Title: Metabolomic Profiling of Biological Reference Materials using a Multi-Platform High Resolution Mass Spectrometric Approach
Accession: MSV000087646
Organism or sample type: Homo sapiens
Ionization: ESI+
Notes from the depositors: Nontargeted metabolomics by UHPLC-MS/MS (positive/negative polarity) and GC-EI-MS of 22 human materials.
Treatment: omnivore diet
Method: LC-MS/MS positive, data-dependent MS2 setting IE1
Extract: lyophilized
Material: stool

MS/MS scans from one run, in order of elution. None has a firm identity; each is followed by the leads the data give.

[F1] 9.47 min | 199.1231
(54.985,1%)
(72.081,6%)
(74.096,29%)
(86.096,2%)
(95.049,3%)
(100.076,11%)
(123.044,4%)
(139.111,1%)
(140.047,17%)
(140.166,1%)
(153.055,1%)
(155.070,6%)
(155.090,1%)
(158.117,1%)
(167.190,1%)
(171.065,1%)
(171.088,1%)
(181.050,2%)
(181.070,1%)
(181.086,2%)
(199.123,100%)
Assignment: Small ions: 74.096 C4H12N+.

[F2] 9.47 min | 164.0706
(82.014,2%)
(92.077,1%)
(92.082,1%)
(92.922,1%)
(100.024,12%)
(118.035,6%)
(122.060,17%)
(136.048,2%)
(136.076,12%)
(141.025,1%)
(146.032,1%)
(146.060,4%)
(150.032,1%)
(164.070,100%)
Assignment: Composition C9H10NO2+; not identified further. A better scan would help confirm this. (p = 0.98).
Assigned peaks: 164.070: C9H10NO2+ precursor; 146.060: C9H8NO+ (H2O lost); 136.076: C8H10NO+ (CO lost); 122.060: C7H8NO+ (C2H2O lost)

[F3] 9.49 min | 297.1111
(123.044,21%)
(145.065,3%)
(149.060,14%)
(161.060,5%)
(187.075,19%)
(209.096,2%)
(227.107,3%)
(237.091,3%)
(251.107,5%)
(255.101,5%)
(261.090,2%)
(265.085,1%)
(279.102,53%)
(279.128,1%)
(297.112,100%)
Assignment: Ion C18H17O4+, likely [M+H]+ of C18H16O4; structure open. (p = 0.90).
Chance of each structure: Oc1cc(O)cc(C=CC=CC=Cc2cc(O)cc(O)c2)c1 as [M+H]+ (0.30); 4'-Hydroxyenterolactone, O=C1OCC(Cc2ccc(O)c(O)c2)C1Cc1cccc(O)c1 as [M+H-H2O]+ (0.04); not listed (0.66)
Assigned peaks: 297.112: C18H17O4+ precursor; 279.102: C18H15O3+ (H2O lost); 255.101: C16H15O3+ (C2H2O lost); 251.107: C17H15O2+ (CH2O2 lost); 237.091: C16H13O2+ (C2H4O2 lost); 227.107: C15H15O2+ (C3H2O2 lost); 187.075: C12H11O2+; 161.060: C10H9O2+; 149.060: C9H9O2+; 145.065: C10H9O+; 123.044: C7H7O2+

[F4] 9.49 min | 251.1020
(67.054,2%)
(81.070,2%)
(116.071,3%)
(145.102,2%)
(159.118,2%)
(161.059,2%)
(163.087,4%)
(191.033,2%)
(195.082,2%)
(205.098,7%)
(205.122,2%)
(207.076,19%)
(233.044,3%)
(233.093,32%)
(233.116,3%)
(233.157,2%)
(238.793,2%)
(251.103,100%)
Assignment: Ion C12H15N2O4+, likely [M+H]+ of C12H14N2O4; structure open.

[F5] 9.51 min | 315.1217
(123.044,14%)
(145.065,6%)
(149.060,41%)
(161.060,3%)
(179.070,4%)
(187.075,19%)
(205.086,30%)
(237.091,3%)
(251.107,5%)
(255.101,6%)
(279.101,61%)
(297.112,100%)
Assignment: [M+H]+ of C18H18O5; a weak lead is 5-Hydroxyenterolactone, O=C1OCC(Cc2cccc(O)c2)C1Cc1cc(O)cc(O)c1 or something close to it. (p = 0.51).
Chance of each structure for C18H18O5 [M+H]+: 4-Hydroxyenterolactone, O=C1OCC(Cc2cccc(O)c2)C1Cc1ccc(O)c(O)c1 (0.14); 4'-Hydroxyenterolactone, O=C1OCC(Cc2ccc(O)c(O)c2)C1Cc1cccc(O)c1 (0.11); 5-Hydroxyenterolactone, O=C1OCC(Cc2cccc(O)c2)C1Cc1cc(O)cc(O)c1 (0.05); 2'-Hydroxyenterolactone, O=C1OCC(Cc2cccc(O)c2O)C1Cc1cccc(O)c1 (0.05); 2-Hydroxyenterolactone, O=C1OCC(Cc2cccc(O)c2)C1Cc1cccc(O)c1O (0.04); not listed (0.61)
Assigned peaks: 297.112: C18H17O4+ (H2O lost); 279.101: C18H15O3+ (2 H2O lost); 255.101: C16H15O3+ (C2H4O2 lost); 251.107: C17H15O2+ (CH2O2 + H2O lost); 205.086: C12H13O3+; 187.075: C12H11O2+; 149.060: C9H9O2+; 145.065: C10H9O+; 123.044: C7H7O2+

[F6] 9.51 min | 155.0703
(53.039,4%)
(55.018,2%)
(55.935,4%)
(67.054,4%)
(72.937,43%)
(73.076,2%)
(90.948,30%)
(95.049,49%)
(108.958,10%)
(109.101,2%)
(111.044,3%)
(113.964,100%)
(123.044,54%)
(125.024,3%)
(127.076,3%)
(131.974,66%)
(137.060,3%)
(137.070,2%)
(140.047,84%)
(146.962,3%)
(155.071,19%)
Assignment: Ion C8H11O3+, likely [M+H]+ of C8H10O3; structure open. Some main peaks are unassigned, so the spectrum may be mixed.

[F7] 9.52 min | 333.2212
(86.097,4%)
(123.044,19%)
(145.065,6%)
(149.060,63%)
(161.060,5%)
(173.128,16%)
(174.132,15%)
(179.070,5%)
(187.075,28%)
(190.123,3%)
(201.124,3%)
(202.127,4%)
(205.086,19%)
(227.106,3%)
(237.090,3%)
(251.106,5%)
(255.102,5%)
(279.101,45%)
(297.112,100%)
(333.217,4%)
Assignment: Tentative composition C15H30N3O5+. The selected precursor is its M+1 isotope peak.

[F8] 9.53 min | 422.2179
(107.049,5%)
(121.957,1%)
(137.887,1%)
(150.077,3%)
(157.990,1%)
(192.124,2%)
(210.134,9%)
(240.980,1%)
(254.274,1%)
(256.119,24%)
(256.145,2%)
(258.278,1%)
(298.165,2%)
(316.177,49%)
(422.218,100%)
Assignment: Tentative composition C23H28N5O3+. (p = 0.51).
Assigned peaks: 422.218: C23H28N5O3+ precursor; 316.177: C16H22N5O2+; 256.119: C13H14N5O+; 210.134: C9H16N5O+; 192.124: C9H14N5+; 150.077: C6H8N5+; 107.049: C7H7O+

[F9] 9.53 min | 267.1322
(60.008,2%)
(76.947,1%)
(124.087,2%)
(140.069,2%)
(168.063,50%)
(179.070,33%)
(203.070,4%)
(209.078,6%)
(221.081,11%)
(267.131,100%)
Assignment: Tentative composition C11H20N2NaO4+. (p = 0.69).
Assigned peaks: 267.131: C11H20N2NaO4+ precursor; 209.078: C9H14NaO4+ (C2H6N2 lost); 179.070: C10H11O3+ (CH9N2NaO lost); 168.063: C6H11NNaO3+ (C5H9NO lost)

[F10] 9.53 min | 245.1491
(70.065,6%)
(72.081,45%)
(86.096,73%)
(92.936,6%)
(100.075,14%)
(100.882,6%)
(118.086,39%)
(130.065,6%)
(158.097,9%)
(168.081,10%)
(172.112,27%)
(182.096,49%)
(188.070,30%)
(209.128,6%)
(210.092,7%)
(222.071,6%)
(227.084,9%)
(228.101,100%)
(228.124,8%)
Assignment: Composition C11H21N2O4+; not identified further. A better scan would help confirm this.

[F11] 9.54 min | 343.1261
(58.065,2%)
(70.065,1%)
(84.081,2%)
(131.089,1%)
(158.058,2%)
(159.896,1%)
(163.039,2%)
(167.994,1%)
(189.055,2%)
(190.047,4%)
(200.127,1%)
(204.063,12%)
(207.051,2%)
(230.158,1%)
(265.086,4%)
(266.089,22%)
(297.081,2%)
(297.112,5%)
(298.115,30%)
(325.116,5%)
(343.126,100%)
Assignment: Losses from the precursor: H2O to 325.116. Small ions: 84.081 C5H10N+, 58.065 C3H8N+.

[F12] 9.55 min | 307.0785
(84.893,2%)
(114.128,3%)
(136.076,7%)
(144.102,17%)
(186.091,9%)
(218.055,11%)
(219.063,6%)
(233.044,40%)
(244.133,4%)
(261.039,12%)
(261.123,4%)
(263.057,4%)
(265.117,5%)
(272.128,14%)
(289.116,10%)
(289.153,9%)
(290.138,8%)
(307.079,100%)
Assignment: Small ions: 144.102 C7H14NO2+, 136.076 C8H10NO+. Possible markers: 136.076 (tyrosine immonium).

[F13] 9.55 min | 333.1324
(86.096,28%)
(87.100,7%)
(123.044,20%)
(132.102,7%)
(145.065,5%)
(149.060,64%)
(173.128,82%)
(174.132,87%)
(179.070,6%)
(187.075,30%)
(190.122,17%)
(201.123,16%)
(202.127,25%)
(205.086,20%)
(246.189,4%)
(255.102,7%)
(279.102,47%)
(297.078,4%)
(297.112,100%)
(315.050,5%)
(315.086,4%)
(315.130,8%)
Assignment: Losses from the precursor: 2 H2O to 297.112, 3 H2O to 279.102, C6H10O4 to 187.075. Small ions: 173.128 C8H17N2O2+, 132.102 C6H14NO2+, 123.044 C7H7O2+, 86.096 C5H12N+. Possible markers: 86.096 (leucine or isoleucine immonium).

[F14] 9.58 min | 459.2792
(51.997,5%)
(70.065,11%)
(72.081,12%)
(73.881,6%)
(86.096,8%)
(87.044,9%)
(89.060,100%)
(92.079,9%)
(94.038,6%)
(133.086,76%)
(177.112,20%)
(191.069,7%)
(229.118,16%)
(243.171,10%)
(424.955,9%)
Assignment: Small ions: 133.086 C6H13O3+, 89.060 C4H9O2+, 87.044 C4H7O2+, 86.096 C5H12N+, 72.081 C4H10N+, 70.065 C4H8N+. Possible markers: 133.086 (polyethylene glycol unit), 89.060 (polyethylene glycol unit).

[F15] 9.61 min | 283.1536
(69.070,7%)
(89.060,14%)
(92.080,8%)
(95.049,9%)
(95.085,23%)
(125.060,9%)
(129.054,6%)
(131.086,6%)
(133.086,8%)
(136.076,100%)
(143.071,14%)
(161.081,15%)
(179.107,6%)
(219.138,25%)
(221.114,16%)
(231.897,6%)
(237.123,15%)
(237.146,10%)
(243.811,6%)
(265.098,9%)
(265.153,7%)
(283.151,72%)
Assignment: Losses from the precursor: CH2O2 + H2O to 219.138. Small ions: 161.081 C7H13O4+, 136.076 C8H10NO+, 133.086 C6H13O3+, 131.086 C10H11+, 129.054 C6H9O3+, 125.060 C7H9O2+, 95.085 C7H11+, 95.049 C6H7O+, 89.060 C4H9O2+, 69.070 C5H9+. Possible markers: 136.076 (tyrosine immonium).

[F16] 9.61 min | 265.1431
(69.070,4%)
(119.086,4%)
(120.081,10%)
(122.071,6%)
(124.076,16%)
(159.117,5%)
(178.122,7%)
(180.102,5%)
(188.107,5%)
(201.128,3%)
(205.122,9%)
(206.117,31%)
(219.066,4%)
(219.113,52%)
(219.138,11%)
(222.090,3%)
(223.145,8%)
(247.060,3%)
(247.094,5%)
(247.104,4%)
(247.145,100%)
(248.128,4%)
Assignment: Tentative composition C15H21O4+. This spectrum alone may not be enough to confirm it. Some main peaks are unassigned, so the spectrum may be mixed.

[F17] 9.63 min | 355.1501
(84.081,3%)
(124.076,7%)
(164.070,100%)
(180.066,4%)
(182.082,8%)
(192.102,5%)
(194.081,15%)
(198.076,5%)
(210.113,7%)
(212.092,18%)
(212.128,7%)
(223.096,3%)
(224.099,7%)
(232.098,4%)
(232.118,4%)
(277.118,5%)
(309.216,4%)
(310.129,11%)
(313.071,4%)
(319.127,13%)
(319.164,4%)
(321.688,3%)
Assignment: Losses from the precursor: CH3NO to 310.129. Small ions: 124.076 C7H10NO+. Candidate ion formulas, none certain: C16H23N2O7+ (score 0.23, explains 80%).

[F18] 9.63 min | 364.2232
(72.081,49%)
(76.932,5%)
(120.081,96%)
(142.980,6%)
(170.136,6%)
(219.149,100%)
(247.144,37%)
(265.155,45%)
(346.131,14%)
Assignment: [M+H]+ of C19H29N3O4; a weak lead is Val-Phe-Val, CC(C)C(N)C(=O)NC(Cc1ccccc1)C(=O)NC(C(=O)O)C(C)C or something close to it. Likely class: Polypeptides. (p = 0.52).
Chance of each structure for C19H29N3O4 [M+H]+: Phe-Val-Val, CC(C)C(NC(=O)C(NC(=O)C(N)Cc1ccccc1)C(C)C)C(=O)O (0.30); Val-Phe-Val, CC(C)C(N)C(=O)NC(Cc1ccccc1)C(=O)NC(C(=O)O)C(C)C (0.05); not listed (0.65)
Assigned peaks: 265.155: C14H21N2O3+ (C5H9NO lost); 247.144: C14H19N2O2+; 219.149: C13H19N2O+; 120.081: C8H10N+; 72.081: C4H10N+

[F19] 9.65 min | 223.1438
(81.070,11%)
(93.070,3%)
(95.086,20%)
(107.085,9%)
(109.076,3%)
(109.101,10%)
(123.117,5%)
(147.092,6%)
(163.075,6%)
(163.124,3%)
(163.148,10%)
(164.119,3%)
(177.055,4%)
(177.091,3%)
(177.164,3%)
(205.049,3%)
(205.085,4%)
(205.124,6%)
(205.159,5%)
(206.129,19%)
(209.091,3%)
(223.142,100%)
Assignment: Losses from the precursor: C2H4O2 to 163.124. Small ions: 147.092 C9H11N2+, 123.117 C9H15+, 109.101 C8H13+, 109.076 C6H9N2+, 107.085 C8H11+, 95.086 C7H11+, 93.070 C7H9+, 81.070 C6H9+.

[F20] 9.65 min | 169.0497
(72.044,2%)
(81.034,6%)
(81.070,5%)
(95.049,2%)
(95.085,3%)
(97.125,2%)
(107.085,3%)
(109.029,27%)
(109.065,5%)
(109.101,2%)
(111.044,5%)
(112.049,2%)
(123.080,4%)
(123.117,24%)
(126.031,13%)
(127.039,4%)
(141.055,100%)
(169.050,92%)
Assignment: Ion C8H9O4+, likely [M+H]+ of C8H8O4; structure open. (p = 0.81).
Chance of each structure for C8H8O4 [M+H]+: 2,6-Dimethoxyquinone, COC1=CC(=O)C=C(OC)C1=O (0.30); 2,5-Dimethoxy-1,4-benzoquinone, COC1=CC(=O)C(OC)=CC1=O (0.17); 4,5-dimethoxycyclohexa-3,5-diene-1,2-dione, COC1=CC(=O)C(=O)C=C1OC (0.09); 3,5-dimethoxycyclohexa-3,5-diene-1,2-dione, COC1=CC(=O)C(=O)C(OC)=C1 (0.05); not listed (0.39)
Assigned peaks: 169.050: C8H9O4+ precursor; 141.055: C7H9O3+ (CO lost); 126.031: C6H6O3+•; 111.044: C6H7O2+ (C2H2O2 lost); 109.029: C6H5O2+ (C2H4O2 lost); 81.070: C6H9+ (C2O4 lost); 81.034: C5H5O+ (C3H4O3 lost)

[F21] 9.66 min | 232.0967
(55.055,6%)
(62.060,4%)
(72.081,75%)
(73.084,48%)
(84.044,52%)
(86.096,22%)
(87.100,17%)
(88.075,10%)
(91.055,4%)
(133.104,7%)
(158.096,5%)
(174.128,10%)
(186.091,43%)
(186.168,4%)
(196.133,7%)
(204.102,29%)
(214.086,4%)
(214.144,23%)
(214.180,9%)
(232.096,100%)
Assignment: Tentative composition C13H14NO3+.

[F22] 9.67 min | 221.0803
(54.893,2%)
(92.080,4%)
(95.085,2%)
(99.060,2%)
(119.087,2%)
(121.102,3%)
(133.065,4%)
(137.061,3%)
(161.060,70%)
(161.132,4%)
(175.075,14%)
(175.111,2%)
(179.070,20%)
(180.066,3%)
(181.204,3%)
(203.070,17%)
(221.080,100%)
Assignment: Ion C12H13O4+, likely [M+H]+ of C12H12O4; structure open. (p = 0.73).
Chance of each structure for C12H12O4 [M+H]+: 2-(6-methoxy-3-oxo-1,2-dihydroinden-1-yl)acetic acid, COc1ccc2c(c1)C(CC(=O)O)CC2=O (0.07); 3-acetyl-6-methoxy-3,4-dihydroisochromen-1-one, COc1ccc2c(c1)CC(C(C)=O)OC2=O (0.04); not listed (0.89)
Assigned peaks: 221.080: C12H13O4+ precursor; 203.070: C12H11O3+ (H2O lost); 179.070: C10H11O3+ (C2H2O lost); 175.075: C11H11O2+ (CH2O2 lost); 161.060: C10H9O2+ (C2H4O2 lost); 137.061: C8H9O2+ (C4H4O2 lost); 133.065: C9H9O+ (C3H4O3 lost)
